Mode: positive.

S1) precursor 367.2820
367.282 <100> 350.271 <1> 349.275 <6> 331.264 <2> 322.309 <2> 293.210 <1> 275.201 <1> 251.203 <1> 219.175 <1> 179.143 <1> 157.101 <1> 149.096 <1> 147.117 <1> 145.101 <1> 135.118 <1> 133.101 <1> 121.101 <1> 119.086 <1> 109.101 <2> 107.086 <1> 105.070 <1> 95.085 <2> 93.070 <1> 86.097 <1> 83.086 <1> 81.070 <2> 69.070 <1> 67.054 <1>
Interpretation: By mass alone: 157.101 C12H13+, 149.096 C10H13O+, 147.117 C11H15+, 145.101 C11H13+, 133.101 C10H13+, 121.101 C9H13+, 119.086 C9H11+, 109.101 C8H13+, 107.086 C8H11+, 105.070 C8H9+, 95.085 C7H11+, 93.070 C7H9+, 86.097 C5H12N+, 83.086 C6H11+, 81.070 C6H9+, 69.070 C5H9+, 67.054 C5H7+. RT 4.8 min. CE 30.

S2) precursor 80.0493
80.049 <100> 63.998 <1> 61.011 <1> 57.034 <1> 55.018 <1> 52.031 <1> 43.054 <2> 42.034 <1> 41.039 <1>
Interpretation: Ion formula probably C5H6N+. RT 4.8 min. CE 30.

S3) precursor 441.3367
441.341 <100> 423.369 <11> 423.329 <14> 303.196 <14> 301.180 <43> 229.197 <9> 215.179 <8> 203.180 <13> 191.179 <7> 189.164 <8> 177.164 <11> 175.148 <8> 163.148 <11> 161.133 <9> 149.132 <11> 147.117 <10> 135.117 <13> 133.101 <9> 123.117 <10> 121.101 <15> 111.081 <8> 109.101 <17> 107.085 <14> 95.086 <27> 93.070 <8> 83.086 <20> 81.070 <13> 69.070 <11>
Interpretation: Formula candidates: C29H45O3+, score 0.94. If C29H45O3+: peaks explained: 303.196 C19H27O3+, 301.180 C19H25O3+, 215.179 C16H23+, 203.180 C15H23+, 191.179 C14H23+, 189.164 C14H21+, 177.164 C13H21+, 175.148 C13H19+, 163.148 C12H19+, 161.133 C12H17+, 149.132 C11H17+, 147.117 C11H15+, 135.117 C10H15+, 133.101 C10H13+, 123.117 C9H15+, 121.101 C9H13+, 111.081 C7H11O+, 109.101 C8H13+, 107.085 C8H11+, 95.086 C7H11+, 93.070 C7H9+, 83.086 C6H11+, 81.070 C6H9+, 69.070 C5H9+. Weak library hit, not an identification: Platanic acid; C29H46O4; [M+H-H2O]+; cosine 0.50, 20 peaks. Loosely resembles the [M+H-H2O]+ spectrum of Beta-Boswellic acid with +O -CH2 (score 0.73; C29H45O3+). The spectrum may be mixed. RT 4.8 min. CE 30.

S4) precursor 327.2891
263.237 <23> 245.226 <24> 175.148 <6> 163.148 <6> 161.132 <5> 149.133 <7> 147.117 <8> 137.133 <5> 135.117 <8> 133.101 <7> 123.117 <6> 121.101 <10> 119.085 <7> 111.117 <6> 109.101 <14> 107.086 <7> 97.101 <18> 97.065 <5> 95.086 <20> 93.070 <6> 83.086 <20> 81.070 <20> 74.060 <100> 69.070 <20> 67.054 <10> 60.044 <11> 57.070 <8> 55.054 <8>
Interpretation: Ion formula C20H39O3+; adduct and structure open. (p = 0.92). RT 4.8 min. CE 30.
Peak formulas, by exact mass: 55.054 = C4H7+; 57.070 = C4H9+; 67.054 = C5H7+; 69.070 = C5H9+; 81.070 = C6H9+; 83.086 = C6H11+; 93.070 = C7H9+; 95.086 = C7H11+; 97.065 = C6H9O+; 97.101 = C7H13+; 107.086 = C8H11+; 109.101 = C8H13+; 111.117 = C8H15+; 119.085 = C9H11+; 121.101 = C9H13+; 123.117 = C9H15+; 133.101 = C10H13+; 135.117 = C10H15+; 137.133 = C10H17+; 147.117 = C11H15+; 149.133 = C11H17+; 161.132 = C12H17+; 163.148 = C12H19+; 175.148 = C13H19+; 245.226 = C18H29+ (C2H10O3 lost); 263.237 = C18H31O+ (C2H8O2 lost)

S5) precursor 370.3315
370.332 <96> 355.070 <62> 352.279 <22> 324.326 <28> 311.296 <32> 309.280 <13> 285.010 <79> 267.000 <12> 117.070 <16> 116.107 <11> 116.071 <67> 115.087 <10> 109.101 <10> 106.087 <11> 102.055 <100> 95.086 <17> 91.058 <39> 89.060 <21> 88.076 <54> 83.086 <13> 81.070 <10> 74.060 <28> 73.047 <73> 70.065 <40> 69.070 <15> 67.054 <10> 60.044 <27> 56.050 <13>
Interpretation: Ion formula probably C22H44NO3+. (p = 0.80). RT 4.9 min. CE 30.
Peak formulas, by exact mass: 56.050 = C3H6N+; 60.044 = C2H6NO+; 67.054 = C5H7+; 69.070 = C5H9+; 70.065 = C4H8N+; 74.060 = C3H8NO+; 81.070 = C6H9+; 83.086 = C6H11+; 88.076 = C4H10NO+; 95.086 = C7H11+; 102.055 = C4H8NO2+; 106.087 = C4H12NO2+; 109.101 = C8H13+; 116.071 = C5H10NO2+; 116.107 = C6H14NO+; 117.070 = C9H9+; 309.280 = C20H37O2+ (C2H7NO lost); 311.296 = C20H39O2+ (C2H5NO lost); 324.326 = C21H42NO+ (CH2O2 lost); 370.332 = C22H44NO3+ precursor

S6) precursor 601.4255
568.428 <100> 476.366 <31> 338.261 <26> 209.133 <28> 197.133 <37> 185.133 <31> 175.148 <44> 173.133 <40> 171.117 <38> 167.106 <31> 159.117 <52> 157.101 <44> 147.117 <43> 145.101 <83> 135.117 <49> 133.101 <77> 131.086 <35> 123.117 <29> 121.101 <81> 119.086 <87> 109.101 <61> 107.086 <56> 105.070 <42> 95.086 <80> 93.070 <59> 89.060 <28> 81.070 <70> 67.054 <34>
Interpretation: Ion formula C40H57O4+; adduct and structure open. Likely class: Prenol lipids. (p = 1.00). RT 4.7 min. CE 30.
Peak formulas, by exact mass: 67.054 = C5H7+; 81.070 = C6H9+; 93.070 = C7H9+; 95.086 = C7H11+; 105.070 = C8H9+; 107.086 = C8H11+; 109.101 = C8H13+; 119.086 = C9H11+; 121.101 = C9H13+; 123.117 = C9H15+; 131.086 = C10H11+; 133.101 = C10H13+; 135.117 = C10H15+; 145.101 = C11H13+; 147.117 = C11H15+; 157.101 = C12H13+; 159.117 = C12H15+; 167.106 = C10H15O2+; 171.117 = C13H15+; 173.133 = C13H17+; 175.148 = C13H19+; 185.133 = C14H17+; 197.133 = C15H17+; 209.133 = C16H17+; 338.261 = C24H34O+•; 476.366 = C33H48O2+•

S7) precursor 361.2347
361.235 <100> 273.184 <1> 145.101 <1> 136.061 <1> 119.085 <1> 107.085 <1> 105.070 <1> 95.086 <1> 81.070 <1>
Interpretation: Ion C20H34NaO4+, likely [M+Na]+ of C20H34O4; structure open. (p = 0.93). RT 4.7 min. CE 30.
Peak formulas, by exact mass: 81.070 = C6H9+; 95.086 = C7H11+; 105.070 = C8H9+; 107.085 = C8H11+; 119.085 = C9H11+; 145.101 = C11H13+; 361.235 = C20H34NaO4+ precursor

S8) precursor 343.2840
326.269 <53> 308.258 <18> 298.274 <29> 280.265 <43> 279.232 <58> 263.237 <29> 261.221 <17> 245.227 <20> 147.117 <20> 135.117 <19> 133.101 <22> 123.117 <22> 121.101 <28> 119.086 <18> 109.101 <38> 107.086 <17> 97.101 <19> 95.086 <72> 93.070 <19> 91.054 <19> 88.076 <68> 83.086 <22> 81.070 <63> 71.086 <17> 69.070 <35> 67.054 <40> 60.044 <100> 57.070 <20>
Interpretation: Ion formula C20H39O4+; adduct and structure open. Likely class: Fatty Acyls. (p = 0.93). RT 4.7 min. CE 30.
Peak formulas, by exact mass: 57.070 = C4H9+; 67.054 = C5H7+; 69.070 = C5H9+; 71.086 = C5H11+; 81.070 = C6H9+; 83.086 = C6H11+; 91.054 = C7H7+; 93.070 = C7H9+; 95.086 = C7H11+; 97.101 = C7H13+; 107.086 = C8H11+; 109.101 = C8H13+; 119.086 = C9H11+; 121.101 = C9H13+; 123.117 = C9H15+; 133.101 = C10H13+; 135.117 = C10H15+; 147.117 = C11H15+; 245.227 = C18H29+ (C2H10O4 lost); 261.221 = C18H29O+ (C2H10O3 lost); 263.237 = C18H31O+ (C2H8O3 lost); 279.232 = C18H31O2+ (C2H8O2 lost)

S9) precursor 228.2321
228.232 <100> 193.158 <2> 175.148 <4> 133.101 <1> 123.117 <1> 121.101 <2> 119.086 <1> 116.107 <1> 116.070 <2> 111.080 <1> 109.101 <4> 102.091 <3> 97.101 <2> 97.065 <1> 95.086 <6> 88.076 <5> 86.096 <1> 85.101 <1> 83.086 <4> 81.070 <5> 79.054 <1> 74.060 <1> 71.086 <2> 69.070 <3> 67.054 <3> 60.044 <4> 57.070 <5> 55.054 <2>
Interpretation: Tentatively Tetradecanamide, CCCCCCCCCCCCCC(N)=O or a related isomer (C14H29NO, [M+H]+). (p = 0.64). RT 4.9 min. CE 30.
Ranked candidates for C14H29NO [M+H]+: Tetradecanamide, CCCCCCCCCCCCCC(N)=O: 0.64; other: 0.36
Peak formulas, by exact mass: 55.054 = C4H7+; 57.070 = C4H9+; 60.044 = C2H6NO+; 67.054 = C5H7+; 69.070 = C5H9+; 71.086 = C5H11+; 74.060 = C3H8NO+; 79.054 = C6H7+; 81.070 = C6H9+; 83.086 = C6H11+; 85.101 = C6H13+; 86.096 = C5H12N+; 88.076 = C4H10NO+; 95.086 = C7H11+; 97.065 = C6H9O+; 97.101 = C7H13+; 102.091 = C5H12NO+; 109.101 = C8H13+; 111.080 = C7H11O+; 116.107 = C6H14NO+; 121.101 = C9H13+; 123.117 = C9H15+; 228.232 = C14H30NO+ precursor

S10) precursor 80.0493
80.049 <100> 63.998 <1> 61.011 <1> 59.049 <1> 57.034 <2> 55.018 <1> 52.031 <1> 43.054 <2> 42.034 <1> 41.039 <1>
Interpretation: Ion formula probably C5H6N+. RT 4.7 min. CE 30.

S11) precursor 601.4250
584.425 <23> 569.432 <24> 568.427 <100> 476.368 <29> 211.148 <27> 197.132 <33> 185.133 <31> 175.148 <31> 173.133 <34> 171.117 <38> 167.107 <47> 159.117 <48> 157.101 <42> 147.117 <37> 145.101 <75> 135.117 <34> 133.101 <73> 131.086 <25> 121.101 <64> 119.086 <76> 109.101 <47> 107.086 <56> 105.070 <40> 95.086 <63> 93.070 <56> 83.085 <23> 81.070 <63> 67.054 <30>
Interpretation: Ion formula C40H57O4+; adduct and structure open. Likely class: Prenol lipids. (p = 1.00). RT 4.9 min. CE 30.
Peak formulas, by exact mass: 67.054 = C5H7+; 81.070 = C6H9+; 83.085 = C6H11+; 93.070 = C7H9+; 95.086 = C7H11+; 105.070 = C8H9+; 107.086 = C8H11+; 109.101 = C8H13+; 119.086 = C9H11+; 121.101 = C9H13+; 131.086 = C10H11+; 133.101 = C10H13+; 135.117 = C10H15+; 145.101 = C11H13+; 147.117 = C11H15+; 157.101 = C12H13+; 159.117 = C12H15+; 167.107 = C10H15O2+; 171.117 = C13H15+; 173.133 = C13H17+; 175.148 = C13H19+; 185.133 = C14H17+; 197.132 = C15H17+; 211.148 = C16H19+

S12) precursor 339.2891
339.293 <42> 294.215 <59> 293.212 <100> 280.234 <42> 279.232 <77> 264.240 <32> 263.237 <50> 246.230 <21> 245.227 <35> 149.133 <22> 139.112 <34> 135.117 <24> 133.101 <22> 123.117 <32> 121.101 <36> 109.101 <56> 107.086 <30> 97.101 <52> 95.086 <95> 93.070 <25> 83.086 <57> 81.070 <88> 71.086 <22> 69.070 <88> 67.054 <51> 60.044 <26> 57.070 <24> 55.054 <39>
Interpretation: Ion formula C21H39O3+; adduct and structure open. (p = 1.00). RT 4.7 min. CE 30.
Peak formulas, by exact mass: 55.054 = C4H7+; 57.070 = C4H9+; 67.054 = C5H7+; 69.070 = C5H9+; 71.086 = C5H11+; 81.070 = C6H9+; 83.086 = C6H11+; 93.070 = C7H9+; 95.086 = C7H11+; 97.101 = C7H13+; 107.086 = C8H11+; 109.101 = C8H13+; 121.101 = C9H13+; 123.117 = C9H15+; 133.101 = C10H13+; 135.117 = C10H15+; 139.112 = C9H15O+; 149.133 = C11H17+; 245.227 = C18H29+ (C3H10O3 lost); 263.237 = C18H31O+ (C3H8O2 lost); 279.232 = C18H31O2+ (C3H8O lost); 339.293 = C21H39O3+ precursor

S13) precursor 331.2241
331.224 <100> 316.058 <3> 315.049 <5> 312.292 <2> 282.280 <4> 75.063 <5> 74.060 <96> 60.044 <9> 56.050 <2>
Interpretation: Ion formula C19H32NaO3+; adduct and structure open. Another ion of the same compound would help confirm this. RT 4.8 min. CE 30.

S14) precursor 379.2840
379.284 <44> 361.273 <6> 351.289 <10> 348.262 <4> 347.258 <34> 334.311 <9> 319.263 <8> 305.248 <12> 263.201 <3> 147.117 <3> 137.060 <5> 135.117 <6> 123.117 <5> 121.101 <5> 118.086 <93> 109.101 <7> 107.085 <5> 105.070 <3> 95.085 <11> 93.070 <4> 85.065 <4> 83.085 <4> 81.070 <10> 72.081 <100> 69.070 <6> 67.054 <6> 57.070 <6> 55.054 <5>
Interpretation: Ion formula C23H39O4+; adduct and structure open. This scan alone may not settle the call. Much of the strong signal is not assigned to this ion. RT 4.8 min. CE 30.

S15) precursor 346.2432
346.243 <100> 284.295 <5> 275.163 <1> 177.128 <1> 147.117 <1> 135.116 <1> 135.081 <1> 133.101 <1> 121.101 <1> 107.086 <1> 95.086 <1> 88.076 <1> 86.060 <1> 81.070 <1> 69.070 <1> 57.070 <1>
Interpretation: By mass alone: 135.116 C10H15+, 135.081 C9H11O+, 133.101 C10H13+, 121.101 C9H13+, 107.086 C8H11+, 95.086 C7H11+, 88.076 C4H10NO+, 86.060 C4H8NO+, 81.070 C6H9+, 69.070 C5H9+, 57.070 C4H9+. RT 4.8 min. CE 30.

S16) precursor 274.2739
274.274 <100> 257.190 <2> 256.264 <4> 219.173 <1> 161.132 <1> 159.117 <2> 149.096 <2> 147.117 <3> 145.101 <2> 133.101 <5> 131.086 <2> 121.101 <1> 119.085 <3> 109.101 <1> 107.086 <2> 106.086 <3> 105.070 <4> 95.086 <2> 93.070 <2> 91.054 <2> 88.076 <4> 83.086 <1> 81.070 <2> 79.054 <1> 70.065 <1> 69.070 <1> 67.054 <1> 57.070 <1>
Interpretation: Ion formula C16H36NO2+; adduct and structure open. RT 4.7 min. CE 30.

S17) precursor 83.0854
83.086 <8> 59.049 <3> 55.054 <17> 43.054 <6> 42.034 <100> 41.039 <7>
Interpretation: Ion formula C6H11+; adduct and structure open. Possibly formed in the source. Much of the strong signal is not assigned to this ion. RT 4.7 min. CE 30.

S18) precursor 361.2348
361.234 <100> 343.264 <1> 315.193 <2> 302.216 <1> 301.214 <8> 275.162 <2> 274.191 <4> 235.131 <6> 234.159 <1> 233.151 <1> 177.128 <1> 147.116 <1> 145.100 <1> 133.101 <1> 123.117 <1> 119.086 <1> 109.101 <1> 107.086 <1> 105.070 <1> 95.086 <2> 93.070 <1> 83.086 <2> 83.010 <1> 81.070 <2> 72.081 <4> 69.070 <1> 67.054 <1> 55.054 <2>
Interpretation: Ion formula probably C20H34NaO4+. (p = 0.69). RT 4.8 min. CE 30.
Peak formulas, by exact mass: 55.054 = C4H7+; 67.054 = C5H7+; 69.070 = C5H9+; 81.070 = C6H9+; 83.010 = C2H4NaO2+; 83.086 = C6H11+; 93.070 = C7H9+; 95.086 = C7H11+; 105.070 = C8H9+; 107.086 = C8H11+; 109.101 = C8H13+; 119.086 = C9H11+; 123.117 = C9H15+; 133.101 = C10H13+; 145.100 = C11H13+; 147.116 = C11H15+; 177.128 = C12H17O+; 233.151 = C13H22NaO2+; 235.131 = C12H20NaO3+; 275.162 = C15H24NaO3+ (C5H10O lost); 301.214 = C18H30NaO2+ (C2H4O2 lost); 315.193 = C18H28NaO3+ (C2H6O lost); 361.234 = C20H34NaO4+ precursor

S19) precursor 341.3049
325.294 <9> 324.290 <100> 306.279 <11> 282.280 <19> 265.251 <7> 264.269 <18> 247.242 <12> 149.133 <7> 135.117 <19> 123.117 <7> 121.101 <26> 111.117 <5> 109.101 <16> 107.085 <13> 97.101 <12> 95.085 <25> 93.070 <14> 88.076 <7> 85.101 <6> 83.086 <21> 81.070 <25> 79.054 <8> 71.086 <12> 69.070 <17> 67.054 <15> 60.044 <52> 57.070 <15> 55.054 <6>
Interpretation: Ion C21H41O3+, likely [M+H]+ of C21H40O3; structure open. (p = 0.88). RT 4.9 min. CE 30.
Ranked candidates for C21H40O3 [M+H]+: 1,2-dihydroxyhenicos-12-en-4-one, CCCCCCCCC=CCCCCCCCC(=O)CC(O)CO: 0.21; other: 0.79
Peak formulas, by exact mass: 55.054 = C4H7+; 57.070 = C4H9+; 67.054 = C5H7+; 69.070 = C5H9+; 71.086 = C5H11+; 79.054 = C6H7+; 81.070 = C6H9+; 83.086 = C6H11+; 85.101 = C6H13+; 93.070 = C7H9+; 95.085 = C7H11+; 97.101 = C7H13+; 107.085 = C8H11+; 109.101 = C8H13+; 111.117 = C8H15+; 121.101 = C9H13+; 123.117 = C9H15+; 135.117 = C10H15+; 149.133 = C11H17+; 247.242 = C18H31+ (C3H10O3 lost)

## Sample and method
Organism: Medicago sativa (alfalfa silage)
Acquired on: Thermo Orbitrap Exploris 120
Treatment: Lactiplantibacillus plantarum BX62 inoculation
Method: positive mode
Material: alfalfa silage
Sample metadata: factor: BX62 inoculation; sample source: BX62 Silage; chromatography: Reversed phase; Phenomenex Kinetex HILIC (50 x 2.1 mm, 2.6 μm)
Study: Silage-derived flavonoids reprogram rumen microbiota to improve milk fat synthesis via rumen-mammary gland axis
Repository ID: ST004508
